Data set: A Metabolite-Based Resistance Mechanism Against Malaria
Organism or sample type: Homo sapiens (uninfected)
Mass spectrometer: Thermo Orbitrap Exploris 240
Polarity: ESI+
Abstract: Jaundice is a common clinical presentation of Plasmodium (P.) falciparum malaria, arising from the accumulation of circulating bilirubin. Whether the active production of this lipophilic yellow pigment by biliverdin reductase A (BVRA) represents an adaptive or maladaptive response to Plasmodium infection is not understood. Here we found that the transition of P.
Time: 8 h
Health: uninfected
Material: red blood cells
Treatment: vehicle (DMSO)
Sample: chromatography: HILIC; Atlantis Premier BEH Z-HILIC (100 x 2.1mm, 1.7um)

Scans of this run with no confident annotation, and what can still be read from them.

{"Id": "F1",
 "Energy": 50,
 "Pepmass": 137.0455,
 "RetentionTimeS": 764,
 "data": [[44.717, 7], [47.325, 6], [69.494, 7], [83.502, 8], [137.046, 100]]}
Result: Ion formula C5H5N4O+; adduct and structure open. A better scan would help confirm this.

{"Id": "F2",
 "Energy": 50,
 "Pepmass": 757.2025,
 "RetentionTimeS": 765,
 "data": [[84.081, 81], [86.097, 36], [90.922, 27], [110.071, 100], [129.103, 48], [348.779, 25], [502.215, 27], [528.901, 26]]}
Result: Small ions: 129.103 C6H13N2O+, 110.071 C5H8N3+, 86.097 C5H12N+, 84.081 C5H10N+. Often a marker: 110.071 (histidine immonium), 86.097 (leucine or isoleucine immonium), 84.081 (lysine or pipecolate immonium); isomers are possible. No confident formula. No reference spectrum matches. The spectrum may be mixed.

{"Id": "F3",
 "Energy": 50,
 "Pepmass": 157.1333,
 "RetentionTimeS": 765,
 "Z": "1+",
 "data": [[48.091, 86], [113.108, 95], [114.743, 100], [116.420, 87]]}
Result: Ion formula C8H17N2O+; adduct and structure open. A better scan would help confirm this. Much of the strong signal is not assigned to this ion.

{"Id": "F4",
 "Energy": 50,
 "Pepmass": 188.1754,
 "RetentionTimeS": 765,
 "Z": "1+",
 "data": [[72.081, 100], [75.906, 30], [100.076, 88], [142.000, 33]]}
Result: Tentatively N1-Acetylspermidine, CC(=O)NCCCNCCCCN or a related isomer (C9H21N3O, [M+H]+).
Ranked candidates for C9H21N3O [M+H]+: 43% N1-Acetylspermidine, CC(=O)NCCCNCCCCN; 57% something else
Peak assignments: 72.081 C4H10N+; 100.076 C5H10NO+ (C4H12N2 lost)

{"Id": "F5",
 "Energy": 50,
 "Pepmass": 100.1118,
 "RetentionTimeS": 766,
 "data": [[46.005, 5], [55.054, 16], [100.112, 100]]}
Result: Ion formula C6H14N+; adduct and structure open. A better scan would help confirm this.
Peak assignments: 55.054 C4H7+ (C2H7N lost); 100.112 C6H14N+ (precursor)

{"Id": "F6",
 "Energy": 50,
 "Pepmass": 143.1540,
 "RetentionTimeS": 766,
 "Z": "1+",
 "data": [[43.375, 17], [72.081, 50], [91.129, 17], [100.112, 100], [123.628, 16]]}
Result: Likely formula C8H18N2 ([M+H]+, ion C8H19N2+).
Peak assignments: 72.081 C4H10N+ (C4H9N lost); 100.112 C6H14N+ (C2H5N lost)

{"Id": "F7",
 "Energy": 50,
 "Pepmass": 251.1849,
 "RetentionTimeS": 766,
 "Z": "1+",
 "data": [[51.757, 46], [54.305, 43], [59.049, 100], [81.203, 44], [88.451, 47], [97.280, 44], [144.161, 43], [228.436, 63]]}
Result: Ion formula C12H27O5+; adduct and structure open. A better scan would help confirm this. Much of the strong signal is not assigned to this ion.

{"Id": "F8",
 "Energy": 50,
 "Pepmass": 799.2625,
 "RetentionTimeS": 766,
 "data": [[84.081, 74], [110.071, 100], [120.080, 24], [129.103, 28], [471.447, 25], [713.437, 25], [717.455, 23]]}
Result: Small ions: 120.080 C8H10N+, 110.071 C5H8N3+, 84.081 C5H10N+. Often a marker: 120.080 (phenylalanine immonium), 110.071 (histidine immonium), 84.081 (lysine or pipecolate immonium); isomers are possible. No confident formula. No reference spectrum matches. The spectrum may be mixed.

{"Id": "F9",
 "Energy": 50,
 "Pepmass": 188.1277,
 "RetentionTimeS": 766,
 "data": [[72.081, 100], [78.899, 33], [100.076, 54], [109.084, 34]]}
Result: Likely formula C9H17NO3 ([M+H]+, ion C9H18NO3+). The spectrum may be mixed.
Peak assignments: 72.081 C4H10N+; 100.076 C5H10NO+ (C4H8O2 lost)

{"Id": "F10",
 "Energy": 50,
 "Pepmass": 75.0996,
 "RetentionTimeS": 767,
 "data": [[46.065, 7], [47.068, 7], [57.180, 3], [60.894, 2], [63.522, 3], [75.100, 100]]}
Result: Ion formula C4H12N+; adduct and structure open. The selected precursor is its M+1 isotope peak.

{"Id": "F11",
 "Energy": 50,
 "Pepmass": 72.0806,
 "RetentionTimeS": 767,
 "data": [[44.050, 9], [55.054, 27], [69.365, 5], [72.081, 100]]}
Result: Likely formula C4H9N ([M+H]+, ion C4H10N+).
Ranked candidates: 22% Pyrrolidine, C1CCNC1 as [M+H]+; 3% 1-aminobutan-2-ol, CCC(O)CN as [M+H-H2O]+; 75% something else
Peak assignments: 44.050 C2H6N+ (C2H4 lost); 55.054 C4H7+ (NH3 lost); 72.081 C4H10N+ (precursor)

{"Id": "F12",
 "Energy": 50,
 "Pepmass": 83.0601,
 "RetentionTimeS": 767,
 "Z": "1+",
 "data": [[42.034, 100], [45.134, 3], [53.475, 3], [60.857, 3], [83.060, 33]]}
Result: Ion formula C4H7N2+; adduct and structure open. A better scan would help confirm this.
Peak assignments: 42.034 C2H4N+ (C2H3N lost); 83.060 C4H7N2+ (precursor)

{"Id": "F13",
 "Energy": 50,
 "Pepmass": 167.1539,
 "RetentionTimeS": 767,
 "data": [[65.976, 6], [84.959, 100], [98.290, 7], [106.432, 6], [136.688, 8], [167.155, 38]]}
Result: Likely inorganic or metal-containing ion. A better scan would help confirm this. The spectrum may be mixed.

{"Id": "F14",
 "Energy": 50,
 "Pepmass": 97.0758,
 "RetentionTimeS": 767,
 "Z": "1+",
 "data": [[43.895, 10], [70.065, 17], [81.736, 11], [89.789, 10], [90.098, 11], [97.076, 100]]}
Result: Ion formula C5H9N2+; adduct and structure open. A better scan would help confirm this.

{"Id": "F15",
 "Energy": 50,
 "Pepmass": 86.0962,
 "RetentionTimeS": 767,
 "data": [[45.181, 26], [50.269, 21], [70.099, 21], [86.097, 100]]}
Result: Ion formula C5H12N+; adduct and structure open. A better scan would help confirm this.

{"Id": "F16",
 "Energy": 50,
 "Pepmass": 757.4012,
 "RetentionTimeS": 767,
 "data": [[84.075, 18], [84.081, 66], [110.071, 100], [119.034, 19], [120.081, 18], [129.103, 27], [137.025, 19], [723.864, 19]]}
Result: Small ions: 119.034 C4H7O4+, 110.071 C5H8N3+, 84.081 C5H10N+. Often a marker: 110.071 (histidine immonium), 84.081 (lysine or pipecolate immonium); isomers are possible. No confident formula. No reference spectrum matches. The spectrum may be mixed.

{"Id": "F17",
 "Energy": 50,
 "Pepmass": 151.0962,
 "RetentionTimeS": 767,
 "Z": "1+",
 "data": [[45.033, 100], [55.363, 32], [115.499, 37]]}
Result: Likely formula C6H14O4 ([M+H]+, ion C6H15O4+). A better scan would help confirm this.
Ranked candidates for C6H14O4 [M+H]+: 31% Triethylene glycol, OCCOCCOCCO; 3% 2,4-dimethoxybutane-1,3-diol, COCC(O)C(CO)OC; 66% something else
Peak assignments: 45.033 C2H5O+

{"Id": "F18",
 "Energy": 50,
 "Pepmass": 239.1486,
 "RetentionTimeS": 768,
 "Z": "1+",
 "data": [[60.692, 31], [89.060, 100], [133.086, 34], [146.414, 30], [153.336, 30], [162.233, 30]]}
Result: Ion formula C10H23O6+; adduct and structure open. A better scan would help confirm this.
Ranked candidates for C10H22O6 [M+H]+: 41% pentaethylene glycol, OCCOCCOCCOCCOCCO; 59% something else
Peak assignments: 89.060 C4H9O2+; 133.086 C6H13O3+

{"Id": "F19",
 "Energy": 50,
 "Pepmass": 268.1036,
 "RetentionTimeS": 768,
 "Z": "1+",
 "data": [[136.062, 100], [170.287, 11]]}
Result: Ion formula C10H14N5O4+; adduct and structure open. A better scan would help confirm this.
Ranked candidates for C10H13N5O4 [M+H]+: 14% 2-(hydroxymethyl)-5-(2-imino-1H-purin-9-yl)oxolane-3,4-diol, N=c1nc2c(c[nH]1)ncn2C1OC(CO)C(O)C1O; 4% Adenosine, Nc1ncnc2c1ncn2C1OC(CO)C(O)C1O; 4% 2-(6-aminopurin-9-yl)oxane-3,4,5-triol, Nc1ncnc2c1ncn2C1OCC(O)C(O)C1O; 78% something else
Peak assignments: 136.062 C5H6N5+

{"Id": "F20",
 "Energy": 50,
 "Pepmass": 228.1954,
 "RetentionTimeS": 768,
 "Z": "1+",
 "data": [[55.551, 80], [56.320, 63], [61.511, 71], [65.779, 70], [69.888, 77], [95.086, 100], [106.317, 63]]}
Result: Ion formula C13H26NO2+; adduct and structure open. A better scan would help confirm this. Much of the strong signal is not assigned to this ion.

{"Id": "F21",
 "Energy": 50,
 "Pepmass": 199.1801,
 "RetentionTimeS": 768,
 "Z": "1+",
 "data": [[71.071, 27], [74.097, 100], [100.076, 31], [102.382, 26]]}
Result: Likely formula C11H22N2O ([M+H]+, ion C11H23N2O+).
Ranked candidates for C11H22N2O [M+H]+: 41% 3-cyclohexyl-1,1-diethylurea, CCN(CC)C(=O)NC1CCCCC1; 59% something else
Peak assignments: 74.097 C4H12N+; 100.076 C5H10NO+ (C6H13N lost)

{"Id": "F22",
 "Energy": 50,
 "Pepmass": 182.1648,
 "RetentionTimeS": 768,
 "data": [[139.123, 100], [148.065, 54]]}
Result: Ion formula C10H20N3+; adduct and structure open. A better scan would help confirm this.
Peak assignments: 139.123 C8H15N2+ (C2H5N lost)

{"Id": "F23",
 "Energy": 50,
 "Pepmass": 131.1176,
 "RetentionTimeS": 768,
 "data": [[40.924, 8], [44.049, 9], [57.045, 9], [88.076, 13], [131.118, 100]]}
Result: Likely formula C6H14N2O ([M+H]+, ion C6H15N2O+).
Peak assignments: 44.049 C2H6N+ (C4H9NO lost); 57.045 C2H5N2+ (C4H10O lost); 88.076 C4H10NO+ (C2H5N lost); 131.118 C6H15N2O+ (precursor)

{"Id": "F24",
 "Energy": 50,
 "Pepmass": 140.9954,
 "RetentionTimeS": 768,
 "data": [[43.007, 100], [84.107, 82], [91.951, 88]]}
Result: Likely inorganic or metal-containing ion. A better scan would help confirm this. The spectrum may be mixed.

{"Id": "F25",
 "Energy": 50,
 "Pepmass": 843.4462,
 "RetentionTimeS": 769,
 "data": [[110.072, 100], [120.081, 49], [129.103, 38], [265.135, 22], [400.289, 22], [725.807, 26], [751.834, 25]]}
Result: Small ions: 120.081 C8H10N+, 110.072 C5H8N3+. Often a marker: 120.081 (phenylalanine immonium), 110.072 (histidine immonium); isomers are possible. No confident formula. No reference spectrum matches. The spectrum may be mixed.

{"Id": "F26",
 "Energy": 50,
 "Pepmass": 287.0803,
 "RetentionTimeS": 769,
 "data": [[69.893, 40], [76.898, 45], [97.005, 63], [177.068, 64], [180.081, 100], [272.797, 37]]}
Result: Ion formula C9H21O6P2+; adduct and structure open. A better scan would help confirm this.

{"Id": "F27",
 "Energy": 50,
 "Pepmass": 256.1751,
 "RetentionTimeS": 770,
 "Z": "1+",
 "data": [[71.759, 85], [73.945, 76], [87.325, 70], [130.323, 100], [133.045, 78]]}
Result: Ion formula C10H26NO6+; adduct and structure open. This ion alone may not settle the call. Much of the strong signal is not assigned to this ion.

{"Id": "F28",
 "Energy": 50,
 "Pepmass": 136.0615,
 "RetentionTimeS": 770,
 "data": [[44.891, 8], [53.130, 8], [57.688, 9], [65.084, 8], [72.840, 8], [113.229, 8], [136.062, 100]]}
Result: Ion formula C5H6N5+; adduct and structure open. A better scan would help confirm this.

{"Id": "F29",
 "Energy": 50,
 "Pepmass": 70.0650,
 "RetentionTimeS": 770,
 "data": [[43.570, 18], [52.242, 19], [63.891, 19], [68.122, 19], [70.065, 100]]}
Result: Ion formula C4H8N+; adduct and structure open. This ion alone may not settle the call.
